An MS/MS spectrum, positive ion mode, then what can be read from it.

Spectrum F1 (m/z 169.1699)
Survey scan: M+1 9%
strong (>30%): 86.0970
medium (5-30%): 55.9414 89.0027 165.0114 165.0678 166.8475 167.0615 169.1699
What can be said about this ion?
Likely formula C10H20N2 ([M+H]+, ion C10H21N2+). This scan alone may not settle the call. Eluted at 760 s. Energy setting: 30.
Fragment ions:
  86.0970: C5H12N+ (loss of C5H9N)
  169.1699: precursor

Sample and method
Source: Homo sapiens
Instrument: Thermo Q Exactive Orbitrap
Sample metadata: time: 24 h; method: positive mode, reversed phase; material: cultured cells; strain: T24 bladder cancer cell line; treatment: Hypoxia plus glucose restriction; chromatography: Reversed phase; Acquity UPLC HSS T3 (150 x 2.1mm,1.8um)
Project: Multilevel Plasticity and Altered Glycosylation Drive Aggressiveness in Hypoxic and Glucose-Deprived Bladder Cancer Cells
